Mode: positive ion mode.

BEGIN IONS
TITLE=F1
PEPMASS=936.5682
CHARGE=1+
73.0652 24
79.0543 20
87.0443 169 C4H7O2+
89.0599 599 C4H9O2+
95.0497 33
97.0651 26
99.0442 22
105.0702 999 C8H9+
107.0712 34
113.0604 27
117.0914 27
119.0859 22
121.0651 91 C8H9O+
123.0804 34
130.0865 49
131.0708 64 C6H11O3+
131.0853 82 C10H11+
133.0860 411 C6H13O3+
147.0803 132 C10H11O+
149.0966 55 C10H13O+
165.0921 24
175.0972 33
177.1120 130 C8H17O4+
221.1369 22
223.1117 30
225.1277 275 C16H17O+
251.1436 45 C18H19O+
267.1385 24
269.1538 46 C18H21O2+
329.1911 24
373.2174 81 C26H29O2+
END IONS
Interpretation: Tentative composition C50H82NO15+. Elutes at 9.6 min.

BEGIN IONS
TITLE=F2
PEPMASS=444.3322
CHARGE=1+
55.0545 156 C4H7+
57.0701 798 C4H9+
81.0699 93 C6H9+
83.0857 185 C6H11+
89.0599 761
93.0701 101 C7H9+
95.0857 196 C7H11+
97.0651 85 C6H9O+
101.0964 214 C6H13O+
107.0858 132 C8H11+
109.1014 212 C8H13+
113.0599 89 C6H9O2+
121.0649 556 C8H9O+
121.1012 129 C9H13+
123.0808 127
123.1168 135 C9H15+
133.0859 523
135.1169 95 C10H15+
147.0804 104 C10H11O+
165.0910 473 C10H13O2+
177.1122 85
199.0729 492
209.1170 207 C12H17O3+
233.1900 163 C16H25O+
275.1664 92
277.2168 202
285.1500 129
299.1622 491
303.1585 85
315.1806 999 C16H27O6+
317.1750 88
345.1696 112
359.2582 86 C23H35O3+
377.2697 120 C23H37O4+
399.2505 308
427.3055 390 C24H43O6+
END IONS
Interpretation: [M+NH4]+ of C24H42O6; best candidate, uncertain: CC(C)(C)CC(C)(C)c1ccc(OCCOCCOCCOCCOCCO)cc1. Elutes at 9.6 min.
Possible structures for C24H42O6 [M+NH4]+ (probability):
CC(C)(C)CC(C)(C)c1ccc(OCCOCCOCCOCCOCCO)cc1: 0.53
none of these: 0.47

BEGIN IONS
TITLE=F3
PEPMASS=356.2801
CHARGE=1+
57.0701 451 C4H9+ from *C(C)(C)C
69.0699 23
81.0699 22
89.0599 234
93.0702 53 C7H9+
95.0494 25
95.0858 31
107.0857 24
109.1013 37
121.0649 481 C8H9O+
121.1011 22
123.0803 21
123.1171 25
133.0859 142
139.0753 72 C8H11O2+
147.0804 33
165.0910 384 C10H13O2+
183.1011 24
209.1164 35
227.1279 999 C12H19O4+ from *c1ccc(OCCOCCOCCO)cc1
321.2424 28
END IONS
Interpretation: [M+NH4]+ of C20H34O4, probably CC(C)(C)CC(C)(C)c1ccc(OCCOCCOCCO)cc1. Elutes at 9.7 min.
Possible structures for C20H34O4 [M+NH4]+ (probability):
CC(C)(C)CC(C)(C)c1ccc(OCCOCCOCCO)cc1: 0.72
none of these: 0.28

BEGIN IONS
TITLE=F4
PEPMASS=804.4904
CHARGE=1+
59.0493 31
73.0649 74 C4H9O+
79.0543 23
81.0703 23
87.0443 93 C4H7O2+
89.0599 600
91.0546 27
93.0701 25
95.0496 30
95.0860 36
97.0651 39
99.0443 25
105.0702 999 C8H9+
107.0706 41 C4H11O3+
113.0599 32
119.0856 27
121.0650 115 C8H9O+
123.0804 35
129.0699 27
130.0863 60
131.0703 79 C6H11O3+
131.0855 89 C10H11+
133.0858 423
135.0802 27
147.0805 139 C10H11O+
149.0965 49 C10H13O+
165.0912 31
177.1122 133
223.1127 27
225.1273 256 C16H17O+
251.1431 31
269.1542 51 C18H21O2+
313.1809 26
373.2148 62 C26H29O2+
END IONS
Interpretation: C44H70NO12+; most likely C44H66O12 as [M+NH4]+. No structure assigned. Elutes at 9.7 min.

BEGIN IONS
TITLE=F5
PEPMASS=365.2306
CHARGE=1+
55.0545 15 C4H7+
67.0543 17 C5H7+
69.0699 36 C5H9+
71.0855 30 C5H11+
81.0700 33 C6H9+
83.0856 22 C6H11+
93.0701 25 C7H9+
95.0857 46 C7H11+
97.0651 28 C6H9O+
99.0442 16 C5H7O2+
101.0601 17 C5H9O2+
107.0858 35 C8H11+
109.0653 25 C7H9O+
109.1014 48 C8H13+
111.0447 16 C6H7O2+
113.0600 16 C6H9O2+
119.0857 23 C9H11+
121.1014 38 C9H13+
123.0806 46
123.1169 23 C9H15+
133.1012 25 C10H13+
135.0802 17 C9H11O+
135.1168 25 C10H15+
137.0960 36 C9H13O+
143.1068 194 C8H15O2+
144.1101 143
147.1169 15 C11H15+
149.0956 18 C10H13O+
149.1329 15 C11H17+
153.0913 18 C9H13O2+
249.1492 15
277.1797 32 C17H25O3+
315.1956 16
333.2057 24
347.2569 24
365.2303 999 precursor
END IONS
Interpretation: Tentative composition C19H34NaO5+. Another ion of the same compound would help confirm this. Elutes at 9.7 min.

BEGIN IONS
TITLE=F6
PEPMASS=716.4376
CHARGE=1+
69.0699 42 C5H9+
73.0649 264 C4H9O+
81.0700 43 C6H9+
85.0761 46
87.0442 96 C4H7O2+
89.0599 590
93.0700 36
95.0492 60 C6H7O+
95.0858 47 C7H11+
97.0651 84 C6H9O+
99.0443 51 C5H7O2+
101.0602 53 C5H9O2+
105.0702 999 C8H9+
107.0857 41 C8H11+
109.0654 63 C7H9O+
109.1014 70 C8H13+
113.0601 42 C6H9O2+
121.0650 166 C8H9O+
123.0805 65
125.0601 35
130.0861 40
131.0706 105 C6H11O3+
131.0855 69 C10H11+
133.0860 417
137.0958 38
145.0860 187 C7H13O3+
147.0805 178 C10H11O+
149.0964 67 C10H13O+
165.0910 49 C10H13O2+
177.1123 162
184.0731 154 C9H12O4+•
225.1276 215 C16H17O+
269.1533 78 C18H21O2+
373.2160 76 C26H29O2+
595.3458 58 C32H51O10+
699.4056 48
END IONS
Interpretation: Tentative composition C40H62NO10+. Elutes at 9.7 min.

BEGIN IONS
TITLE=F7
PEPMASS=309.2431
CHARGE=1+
57.0701 293 C4H9+
59.0493 359 C3H7O+
69.0699 350 C5H9+
81.0700 343 C6H9+
83.0857 302 C6H11+
93.0701 217 C7H9+
95.0858 500 C7H11+
97.1015 198 C7H13+
107.0860 276 C8H11+
109.0647 166 C7H9O+
109.1015 577 C8H13+
111.0444 217 C6H7O2+
111.0806 174 C7H11O+
115.0391 209 C5H7O3+
119.0857 238 C9H11+
121.1013 444 C9H13+
123.0806 417
123.1170 282 C9H15+
133.1012 289 C10H13+
135.1168 334 C10H15+
137.0597 954 C8H9O2+
137.0959 218 C9H13O+
147.1167 239 C11H15+
149.1323 206 C11H17+
151.1118 167 C10H15O+
161.1326 173 C12H17+
179.1068 234 C11H15O2+
193.1223 476 C12H17O2+
221.1166 197
231.1749 185 C16H23O+
249.1853 275 C16H25O2+
277.1801 999
277.2164 665 C18H29O2+
291.2323 181 C19H31O2+
295.1905 330
309.2411 420 precursor
END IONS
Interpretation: Composition C19H33O3+; not identified further. Elutes at 9.8 min.

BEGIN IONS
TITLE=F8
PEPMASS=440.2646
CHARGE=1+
55.0544 40 C4H7+
59.0493 36
67.0543 33
69.0700 52 C5H9+
81.0700 65 C6H9+
83.0856 63 C6H11+
89.0598 33
93.0701 46 C7H9+
95.0858 90 C7H11+
97.0651 90 C6H9O+
97.1015 93 C7H13+
99.0443 61 C5H7O2+
101.0601 53 C5H9O2+
105.0338 335 C7H5O+
107.0857 88 C8H11+
109.0650 55 C7H9O+
109.1014 84 C8H13+
113.0599 54 C6H9O2+
115.0753 46 C6H11O2+
119.0859 37
121.1012 55 C9H13+
123.0806 69
123.1170 36
125.0962 170 C8H13O+
133.1010 38
135.0804 49 C9H11O+
135.1163 40 C10H15+
137.0960 38
137.1325 36
149.0599 79 C9H9O2+
153.0910 48 C9H13O2+
163.0753 999 C10H11O2+
169.0858 33
203.1275 119 C10H19O4+
243.1593 630 C13H23O4+
257.1742 52 C14H25O4+
END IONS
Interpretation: C23H38NO7+; most likely C23H34O7 as [M+NH4]+. No structure assigned. Elutes at 9.9 min.

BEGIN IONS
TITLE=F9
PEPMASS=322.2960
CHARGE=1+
57.0701 250 C4H9+
71.0856 219 C5H11+
85.1014 180 C6H13+
89.0599 849
99.1171 24
107.0706 79 C4H11O3+
130.0862 59
133.0859 140
151.0966 999 C6H15O4+
305.2691 63 C17H37O4+
END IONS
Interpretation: Likely 2-[2-(2-undecoxyethoxy)ethoxy]ethanol, CCCCCCCCCCCOCCOCCOCCO or a close isomer (C17H36O4, [M+NH4]+). Likely class: Organooxygen compounds. Elutes at 9.9 min.
Possible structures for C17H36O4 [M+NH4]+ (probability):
2-[2-(2-undecoxyethoxy)ethoxy]ethanol, CCCCCCCCCCCOCCOCCOCCO: 0.72
none of these: 0.28

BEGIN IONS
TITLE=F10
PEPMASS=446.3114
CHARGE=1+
55.0544 367 C4H7+
69.0699 505 C5H9+
81.0700 676 C6H9+
83.0856 524 C6H11+
85.0651 313 C5H9O+
93.0702 481 C7H9+
95.0858 999 C7H11+
97.0651 951 C6H9O+
97.1015 352 C7H13+
99.0444 576 C5H7O2+
101.0603 366 C5H9O2+
107.0859 597 C8H11+
109.0651 522 C7H9O+
109.1014 877 C8H13+
111.0443 455 C6H7O2+
111.0807 496 C7H11O+
113.0602 585 C6H9O2+
115.0756 515 C6H11O2+
119.0857 431 C9H11+
121.1012 717 C9H13+
123.0804 794
123.1171 582 C9H15+
125.0963 474 C8H13O+
135.1169 543 C10H15+
137.0962 411 C9H13O+
139.0753 423 C8H11O2+
139.1118 310 C9H15O+
141.0909 312 C8H13O2+
153.0910 661 C9H13O2+
167.0701 315 C9H11O3+
167.1063 436 C10H15O2+
169.0864 390 C9H13O3+
181.0863 378 C10H13O3+
199.0960 381 C10H15O4+
347.2589 435 C22H35O3+
365.2316 595 C21H33O5+
END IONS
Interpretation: C23H44NO7+; most likely C23H40O7 as [M+NH4]+. No structure assigned. Elutes at 9.9 min.

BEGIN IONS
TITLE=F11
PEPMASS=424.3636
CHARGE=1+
57.0701 96 C4H9+
71.0855 83 C5H11+
85.1013 59 C6H13+
89.0599 964
97.0651 23
107.0705 46 C4H11O3+
109.1014 21
130.0863 59
133.0859 684
151.0966 62 C6H15O4+
177.1120 125
195.1225 53 C8H19O5+
239.1490 999 C10H23O6+
407.3356 33
END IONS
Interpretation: Likely Laureth-5, CCCCCCCCCCCCOCCOCCOCCOCCOCCO or a close isomer (C22H46O6, [M+NH4]+). Likely class: Organooxygen compounds. Elutes at 9.9 min.
Possible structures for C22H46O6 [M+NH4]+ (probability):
Laureth-5, CCCCCCCCCCCCOCCOCCOCCOCCOCCO: 0.79
none of these: 0.21

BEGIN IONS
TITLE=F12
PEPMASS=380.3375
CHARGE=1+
57.0701 86 C4H9+
71.0856 74 C5H11+
85.1013 55 C6H13+
89.0599 692
107.0705 79 C4H11O3+
130.0862 43
133.0858 376
151.0966 61 C6H15O4+
177.1120 81
195.1225 999 C8H19O5+
363.3100 27
END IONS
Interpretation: Tentatively 3,6,9,12-Tetraoxatetracosan-1-ol, CCCCCCCCCCCCOCCOCCOCCOCCO or a related isomer (C20H42O5, [M+NH4]+). Likely class: Organooxygen compounds. Elutes at 9.9 min.
Possible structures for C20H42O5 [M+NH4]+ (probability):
3,6,9,12-Tetraoxatetracosan-1-ol, CCCCCCCCCCCCOCCOCCOCCOCCO: 0.69
2-[2-[2-(2-dodecan-2-yloxyethoxy)ethoxy]ethoxy]ethanol, CCCCCCCCCCC(C)OCCOCCOCCOCCO: 0.09
2-[2-[2-(2-dodecan-3-yloxyethoxy)ethoxy]ethoxy]ethanol, CCCCCCCCCC(CC)OCCOCCOCCOCCO: 0.06
none of these: 0.16

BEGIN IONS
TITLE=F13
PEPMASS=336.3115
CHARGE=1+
57.0701 123 C4H9+
71.0856 97 C5H11+
85.1014 83 C6H13+
87.0443 66 C4H7O2+
89.0599 642
95.0857 29
97.0652 73 C6H9O+
99.0444 35
101.0601 75 C5H9O2+
107.0706 57 C4H11O3+
109.0651 30
115.0756 67 C6H11O2+
117.0549 27
123.0806 56
125.0598 22
130.0862 39
133.0859 94
151.0966 999 C6H15O4+
169.0856 27
319.2850 25
END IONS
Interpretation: Likely Triethylene Glycol Monododecyl Ether, CCCCCCCCCCCCOCCOCCOCCO or a close isomer (C18H38O4, [M+NH4]+). Elutes at 10.0 min.
Possible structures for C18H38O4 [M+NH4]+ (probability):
Triethylene Glycol Monododecyl Ether, CCCCCCCCCCCCOCCOCCOCCO: 0.76
2-[2-[2-(10-methylundecoxy)ethoxy]ethoxy]ethanol, CC(C)CCCCCCCCCOCCOCCOCCO: 0.03
none of these: 0.21

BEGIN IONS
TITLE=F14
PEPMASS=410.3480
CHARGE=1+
55.0545 27
57.0701 255 C4H9+
69.0698 35
71.0856 218 C5H11+
73.0648 45 C4H9O+
81.0699 26
83.0854 33
85.1013 228 C6H13+
89.0599 999
93.0703 26
95.0858 45 C7H11+
97.0652 70 C6H9O+
97.1015 34
99.0444 37
99.1170 29
101.0602 30
107.0706 53 C4H11O3+
107.0859 23
109.0653 32
109.1015 37
111.0807 23
113.0599 28
115.0754 33
119.0856 23
121.1010 35
123.0806 46
130.0863 71
131.0700 29
133.0859 562
151.0964 51 C6H15O4+
155.1794 31
177.1121 112
195.1226 55 C8H19O5+
239.1490 312 C10H23O6+
243.2323 49
393.3209 322 C21H45O6+
END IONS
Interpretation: Tentatively 2-[2-[2-[2-(2-undecoxyethoxy)ethoxy]ethoxy]ethoxy]ethanol, CCCCCCCCCCCOCCOCCOCCOCCOCCO or a related isomer (C21H44O6, [M+NH4]+). Likely class: Organooxygen compounds. Elutes at 10.0 min.
Possible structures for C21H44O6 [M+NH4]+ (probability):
2-[2-[2-[2-(2-undecoxyethoxy)ethoxy]ethoxy]ethoxy]ethanol, CCCCCCCCCCCOCCOCCOCCOCCOCCO: 0.63
CC(C)CCCCCCCCOCCOCCOCCOCCOCCO: 0.05
none of these: 0.32

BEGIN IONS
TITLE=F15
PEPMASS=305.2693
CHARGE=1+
55.0545 23
57.0701 352 C4H9+
59.0493 34
69.0699 35
71.0856 296 C5H11+
73.0649 21
81.0700 37
83.0856 26
85.1013 204 C6H13+
89.0599 999
91.0545 29
93.0700 31
95.0858 52 C7H11+
97.1014 39
99.1171 24
107.0705 80 C4H11O3+
107.0857 39
109.1013 39
119.0857 43 C9H11+
121.1014 41 C9H13+
123.0807 31
123.1168 25
125.0961 33
130.0863 83
133.0859 161
133.1008 29
135.0801 22
135.1170 22
137.0960 27
145.1013 28
151.0966 423 C6H15O4+
245.1906 38
273.1852 102
END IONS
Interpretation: Tentatively 2-[2-(2-undecoxyethoxy)ethoxy]ethanol, CCCCCCCCCCCOCCOCCOCCO or a related isomer (C17H36O4, [M+H]+). Elutes at 10.0 min.
Possible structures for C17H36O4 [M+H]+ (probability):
2-[2-(2-undecoxyethoxy)ethoxy]ethanol, CCCCCCCCCCCOCCOCCOCCO: 0.60
none of these: 0.40

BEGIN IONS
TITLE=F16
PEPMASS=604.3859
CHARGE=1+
57.0702 42 C4H9+
59.0607 42
69.0699 50 C5H9+
81.0703 44 C6H9+
85.0764 38
87.0443 381 C4H7O2+
93.0701 54 C7H9+
95.0498 38
95.0858 85 C7H11+
97.0652 120 C6H9O+
99.0443 74 C5H7O2+
101.0601 48 C5H9O2+
107.0857 57 C8H11+
109.0649 64 C7H9O+
109.1013 79 C8H13+
111.0806 57 C7H11O+
113.0600 54 C6H9O2+
115.0760 36
119.0862 42 C9H11+
121.0649 174 C8H9O+
121.1011 51 C9H13+
123.0803 100
123.1175 40 C9H15+
133.1015 44 C10H13+
135.0808 38
137.0964 47 C9H13O+
139.0757 36
149.0968 40
163.0753 158 C10H11O2+
165.0913 36
177.1272 999 C12H17O+
179.1073 39
207.1014 634 C12H15O3+
219.1382 91 C14H19O2+
263.1643 708 C16H23O3+
475.2308 62
END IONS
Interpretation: [M+NH4]+ of C34H50O8; best candidate, uncertain: Cc1cc(CCC(=O)OCCOCCOCCOC(=O)CCc2cc(C)c(O)c(C(C)(C)C)c2)cc(C(C)(C)C)c1O. Elutes at 10.0 min.
Possible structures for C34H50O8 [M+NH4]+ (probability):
Cc1cc(CCC(=O)OCCOCCOCCOC(=O)CCc2cc(C)c(O)c(C(C)(C)C)c2)cc(C(C)(C)C)c1O: 0.60
none of these: 0.40

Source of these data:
Listed for the study as a whole: environmental samples, Synechococcus
Instrument: Q Exactive
Method: positive mode, Q Exactive, MS2 DDA
Material: marine DOM extract only
Study: DOM LCMS Interlab Ring Trial - Lab 2
MassIVE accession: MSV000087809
